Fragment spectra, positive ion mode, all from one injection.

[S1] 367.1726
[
81.070(32) [C6H9+]
109.100(28) [C8H13+]
121.061(43) [C6H10NaO+]
121.101(26) [C9H13+]
123.041(58)
123.079(55)
124.084(34)
137.057(31) [C6H10NaO2+]
137.094(30)
163.074(26)
165.051(27) [C7H10NaO3+]
179.068(73) [C8H12NaO3+]
181.084(38) [C8H14NaO3+]
183.063(30)
193.084(50) [C11H13O3+]
195.100(50) [C11H15O3+]
209.077(63)
235.093(30) [C11H16NaO4+]
237.109(100)
307.149(29) [C15H24NaO5+ (C2H4O2 lost)]
365.192(31)
367.168(41)
]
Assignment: Best ion formula, uncertain: C17H28NaO7+. The call may need more than this one scan. (p = 0.64). tR 644 s.

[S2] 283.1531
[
95.049(18) [C6H7O+]
95.087(33)
97.065(18) [C6H9O+]
105.071(21)
107.085(33) [C8H11+]
109.063(20)
109.102(52) [C8H13+]
111.045(32)
111.080(21) [C7H11O+]
113.060(26) [C6H9O2+]
115.075(19) [C6H11O2+]
119.084(20) [C9H11+]
121.102(30)
123.080(100)
135.116(18) [C10H15+]
137.096(59) [C9H13O+]
145.100(21) [C11H13+]
149.131(19) [C11H17+]
159.118(21)
161.096(25) [C11H13O+]
161.133(21) [C12H17+]
177.126(40) [C12H17O+]
]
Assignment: Likely artemisinin, CC1CCC2C(C)C(=O)OC3OC4(C)CCC1C32OO4 (C15H22O5, [M+H]+). (p = 0.71). tR 659 s.
Chance of each structure for C15H22O5 [M+H]+: artemisinin, CC1CCC2C(C)C(=O)OC3OC4(C)CCC1C32OO4 (0.71) | CC1CCC2CC(=O)OC3(C)OC4(C)CCC1C23OO4 (0.05) | CC1CCC23OOC(C)(O2)C2OC3(C1)C(C)C(=O)C2C (0.04) | CC1COC2OC3(C)CCC4C(C)C(=O)CC1C24OO3 (0.03) | not listed (0.17)

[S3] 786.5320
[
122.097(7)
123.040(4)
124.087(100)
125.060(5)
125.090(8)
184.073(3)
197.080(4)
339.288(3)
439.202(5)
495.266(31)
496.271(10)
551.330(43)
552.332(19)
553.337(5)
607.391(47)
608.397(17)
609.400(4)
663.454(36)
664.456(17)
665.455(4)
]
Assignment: Small ions: 125.060 C7H9O2+, 122.097 C8H12N+. tR 691 s.

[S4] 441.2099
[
123.042(100)
137.058(25) [C6H10NaO2+]
165.051(17) [C7H10NaO3+]
177.087(13)
179.068(21)
181.085(35) [C10H13O3+]
183.067(12)
193.083(28) [C9H14NaO3+]
195.098(17) [C9H16NaO3+]
197.077(23) [C8H14NaO4+]
209.078(34)
211.093(17) [C9H16NaO4+]
223.094(22) [C10H16NaO4+]
235.130(18) [C12H20NaO3+]
237.110(48)
238.112(17)
251.121(16)
255.122(16) [C13H19O5+]
267.119(17) [C12H20NaO5+]
295.151(13) [C14H24NaO5+]
439.231(18)
441.211(13) [C20H34NaO9+ (precursor)]
]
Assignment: C20H34NaO9+; most likely C20H34O9 as [M+Na]+. No structure assigned. A better scan would help confirm this. (p = 0.80). tR 743 s.

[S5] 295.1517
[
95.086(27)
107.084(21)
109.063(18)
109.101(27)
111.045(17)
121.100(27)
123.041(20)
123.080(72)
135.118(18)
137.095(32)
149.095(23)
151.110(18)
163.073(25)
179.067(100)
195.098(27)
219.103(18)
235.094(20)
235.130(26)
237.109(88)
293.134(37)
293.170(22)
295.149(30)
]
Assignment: Best ion formula, uncertain: C11H23N2O7+. The call may need more than this one scan. tR 649 s.

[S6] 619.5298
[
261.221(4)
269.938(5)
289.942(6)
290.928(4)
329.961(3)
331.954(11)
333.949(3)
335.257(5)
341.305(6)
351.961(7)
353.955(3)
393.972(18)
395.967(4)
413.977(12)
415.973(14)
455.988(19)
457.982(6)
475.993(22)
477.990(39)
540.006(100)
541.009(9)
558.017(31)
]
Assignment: The ion is C39H71O5+. Much of the strong signal is not assigned to this ion. tR 637 s.

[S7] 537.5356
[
281.295(16) [C18H37N2+]
282.279(100) [C18H36NO+]
283.282(20)
299.306(18) [C18H39N2O+]
300.310(5)
]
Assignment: [M+H]+ of C34H68N2O2; a weak lead is N-[2-(hexadecanoylamino)ethyl]hexadecanamide, CCCCCCCCCCCCCCCC(=O)NCCNC(=O)CCCCCCCCCCCCCCC or something close to it. Class: Fatty Acyls. (p = 0.68). tR 705 s.
Chance of each structure for C34H68N2O2 [M+H]+: N-[2-(hexadecanoylamino)ethyl]hexadecanamide, CCCCCCCCCCCCCCCC(=O)NCCNC(=O)CCCCCCCCCCCCCCC (0.68) | not listed (0.32)

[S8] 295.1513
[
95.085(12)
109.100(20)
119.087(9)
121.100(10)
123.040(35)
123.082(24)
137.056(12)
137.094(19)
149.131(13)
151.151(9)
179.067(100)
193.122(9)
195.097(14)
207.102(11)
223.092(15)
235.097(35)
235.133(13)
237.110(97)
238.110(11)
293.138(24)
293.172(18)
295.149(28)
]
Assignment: Best ion formula, uncertain: C14H24NaO5+. A better scan would help confirm this. tR 721 s.

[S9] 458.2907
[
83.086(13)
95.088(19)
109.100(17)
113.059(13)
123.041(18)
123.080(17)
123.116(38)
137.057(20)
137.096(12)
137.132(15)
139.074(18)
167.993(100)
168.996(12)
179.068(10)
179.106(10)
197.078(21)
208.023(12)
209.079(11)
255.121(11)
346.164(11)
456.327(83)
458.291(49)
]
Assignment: Best ion formula, uncertain: C27H40NO5+. The call may need more than this one scan. tR 678 s.

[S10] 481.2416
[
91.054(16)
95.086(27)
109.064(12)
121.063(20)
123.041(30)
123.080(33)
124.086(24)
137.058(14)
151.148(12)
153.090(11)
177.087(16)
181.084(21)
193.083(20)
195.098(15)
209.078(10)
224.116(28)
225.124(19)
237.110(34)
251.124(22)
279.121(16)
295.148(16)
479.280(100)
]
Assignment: Small ions: 151.148 C11H19+, 124.086 C6H10N3+, 91.054 C7H7+. Commonly read as 91.054 (benzyl or tropylium), though other structures fit. tR 681 s.

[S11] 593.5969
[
309.325(25) [C20H41N2+]
310.311(100) [C20H40NO+]
311.314(27)
323.147(3)
327.337(31) [C20H43N2O+]
328.339(7)
593.598(8) [C38H77N2O2+ (precursor)]
]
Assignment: Likely CCCCCCCCCCCCCCCCCC(=O)NCCNC(=O)CCCCCCCCCCCCCCCCC or a close isomer (C38H76N2O2, [M+H]+). Class: Fatty Acyls. (p = 0.73). tR 677 s.
Chance of each structure for C38H76N2O2 [M+H]+: CCCCCCCCCCCCCCCCCC(=O)NCCNC(=O)CCCCCCCCCCCCCCCCC (0.73) | not listed (0.27)

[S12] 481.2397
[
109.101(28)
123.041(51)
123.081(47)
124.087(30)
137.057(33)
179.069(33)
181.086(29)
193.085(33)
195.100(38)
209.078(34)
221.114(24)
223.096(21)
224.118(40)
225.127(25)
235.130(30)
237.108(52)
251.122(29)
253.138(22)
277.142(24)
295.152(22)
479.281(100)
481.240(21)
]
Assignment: Small ions: 109.101 C8H13+. tR 638 s.

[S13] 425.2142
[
109.101(10) [C8H13+]
121.101(8) [C9H13+]
123.042(10)
123.080(22)
124.086(14)
137.097(12)
149.095(12) [C10H13O+]
163.111(10) [C11H15O+]
165.090(100) [C10H13O2+]
177.090(20) [C11H13O2+]
179.066(7)
179.106(8) [C11H15O2+]
181.083(10) [C8H14NaO3+]
191.107(12) [C12H15O2+]
195.097(7) [C9H16NaO3+]
205.122(17) [C13H17O2+]
209.076(8)
219.138(10) [C14H19O2+]
223.095(9) [C12H15O4+]
235.131(10)
237.109(12)
425.214(7) [C20H34NaO8+ (precursor)]
]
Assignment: C20H34NaO8+; most likely C20H34O8 as [M+Na]+. No structure assigned. A better scan would help confirm this. (p = 0.72). tR 655 s.

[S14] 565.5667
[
109.100(11) [C8H13+]
123.041(13)
123.117(8) [C9H15+]
124.087(8)
181.087(7)
197.078(8)
209.078(6)
235.131(6)
267.120(10)
281.295(20) [C18H37N2+]
282.279(95) [C18H36NO+]
283.281(26)
295.113(8)
299.305(30) [C18H39N2O+]
309.326(17) [C20H41N2+]
310.310(100) [C20H40NO+]
311.147(7)
311.314(31)
323.146(13)
327.336(27) [C20H43N2O+]
563.378(18)
565.571(11)
]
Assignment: [M+H]+ of C36H72N2O2; a weak lead is N-[2-(hexadecanoylamino)ethyl]octadecanamide, CCCCCCCCCCCCCCCCCC(=O)NCCNC(=O)CCCCCCCCCCCCCCC or something close to it. (p = 0.52). tR 673 s.
Chance of each structure for C36H72N2O2 [M+H]+: N-[2-(hexadecanoylamino)ethyl]octadecanamide, CCCCCCCCCCCCCCCCCC(=O)NCCNC(=O)CCCCCCCCCCCCCCC (0.40) | not listed (0.60)

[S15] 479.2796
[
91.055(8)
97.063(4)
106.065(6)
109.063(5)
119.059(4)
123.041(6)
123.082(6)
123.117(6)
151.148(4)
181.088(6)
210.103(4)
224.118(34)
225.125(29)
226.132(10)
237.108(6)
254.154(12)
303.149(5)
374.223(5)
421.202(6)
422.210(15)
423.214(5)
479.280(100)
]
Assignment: Small ions: 151.148 C11H19+, 123.117 C9H15+, 119.059 C7H7N2+, 106.065 C7H8N+. tR 656 s.

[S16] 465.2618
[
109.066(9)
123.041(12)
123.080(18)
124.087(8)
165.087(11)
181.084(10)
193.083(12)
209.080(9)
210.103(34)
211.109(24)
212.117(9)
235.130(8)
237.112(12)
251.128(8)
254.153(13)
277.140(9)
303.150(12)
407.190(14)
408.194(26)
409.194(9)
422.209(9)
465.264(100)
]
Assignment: Not annotated. tR 640 s.

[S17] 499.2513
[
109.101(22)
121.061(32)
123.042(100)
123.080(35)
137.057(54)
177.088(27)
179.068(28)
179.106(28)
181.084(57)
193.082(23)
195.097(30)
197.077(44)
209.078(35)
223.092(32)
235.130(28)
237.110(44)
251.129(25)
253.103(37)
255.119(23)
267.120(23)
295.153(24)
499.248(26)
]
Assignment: Small ions: 109.101 C8H13+. tR 632 s.

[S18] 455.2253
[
97.064(42) [C6H9O+]
109.100(41)
111.080(39) [C7H11O+]
121.063(27)
123.042(100)
123.080(36)
123.116(26) [C9H15+]
124.087(32)
137.057(30) [C6H10NaO2+]
137.132(25) [C10H17+]
163.072(32) [C8H12NaO2+]
179.068(34)
179.108(37)
181.082(31) [C8H14NaO3+]
193.083(25) [C9H14NaO3+]
195.097(29)
197.081(30) [C10H13O4+]
209.077(39)
223.094(28) [C10H16NaO4+]
237.108(36)
251.089(21) [C11H16NaO5+]
399.251(21)
]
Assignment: Best ion formula, uncertain: C21H36NaO9+. A better scan would help confirm this. (p = 0.72). tR 675 s.

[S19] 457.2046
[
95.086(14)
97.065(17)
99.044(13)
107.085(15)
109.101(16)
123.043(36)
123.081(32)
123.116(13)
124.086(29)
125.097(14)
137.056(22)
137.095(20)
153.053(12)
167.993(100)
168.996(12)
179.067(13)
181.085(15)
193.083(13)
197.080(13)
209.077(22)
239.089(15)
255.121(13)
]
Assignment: Small ions: 124.086 C6H10N3+, 123.116 C9H15+, 109.101 C8H13+, 107.085 C8H11+, 97.065 C6H9O+. tR 684 s.

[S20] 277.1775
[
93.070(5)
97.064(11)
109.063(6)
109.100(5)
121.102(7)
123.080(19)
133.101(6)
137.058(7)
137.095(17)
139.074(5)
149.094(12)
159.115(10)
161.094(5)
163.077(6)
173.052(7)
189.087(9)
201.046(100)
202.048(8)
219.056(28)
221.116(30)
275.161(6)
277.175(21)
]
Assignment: Small ions: 133.101 C10H13+, 109.100 C8H13+, 93.070 C7H9+. tR 674 s.

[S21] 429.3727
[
137.096(5) [C9H13O+]
149.096(9) [C10H13O+]
163.111(11) [C11H15O+]
164.083(15) [C10H12O2+•]
165.090(100) [C10H13O2+]
166.094(11)
175.111(4)
177.091(11) [C11H13O2+]
191.106(11) [C12H15O2+]
205.122(13) [C13H17O2+]
219.138(5) [C14H19O2+]
429.372(7) [C29H49O2+ (precursor)]
]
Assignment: C29H49O2+; most likely C29H48O2 as [M+H]+. No structure assigned. Class: Prenol lipids. (p = 0.74). tR 659 s.
Chance of each structure for C29H48O2 [M+H]+: C=C(C)CCCC(C)CCCC(C)CCCC1(C)CCc2c(C)c(O)c(C)c(C)c2O1 (0.30) | C=C(C)C(CCC(C)CCCC(C)C)CCC1(C)CCc2c(C)c(O)c(C)c(C)c2O1 (0.03) | not listed (0.67)

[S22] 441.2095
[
97.065(35) [C6H9O+]
109.101(38) [C8H13+]
113.058(27)
123.042(100)
123.081(58)
124.086(26)
135.116(33) [C10H15+]
137.056(29) [C6H10NaO2+]
137.096(36) [C9H13O+]
179.104(29) [C9H16NaO2+]
181.084(35) [C10H13O3+]
193.083(42) [C9H14NaO3+]
195.098(31) [C9H16NaO3+]
197.076(30)
209.078(36)
221.111(20)
223.092(20)
235.128(31)
237.111(44)
253.104(27) [C11H18NaO5+]
255.121(26) [C13H19O5+]
441.213(21) [C20H34NaO9+ (precursor)]
]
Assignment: Best ion formula, uncertain: C20H34NaO9+. A better scan would help confirm this. (p = 0.78). tR 648 s.

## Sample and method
Source given for the study: food metagenome
Instrument: maXis
Study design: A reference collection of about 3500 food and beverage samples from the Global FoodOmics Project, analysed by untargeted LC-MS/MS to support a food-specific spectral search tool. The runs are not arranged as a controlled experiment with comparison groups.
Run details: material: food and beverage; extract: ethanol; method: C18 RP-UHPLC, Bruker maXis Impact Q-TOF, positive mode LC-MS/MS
Study: Global Foodomics dataset 3500
Accession: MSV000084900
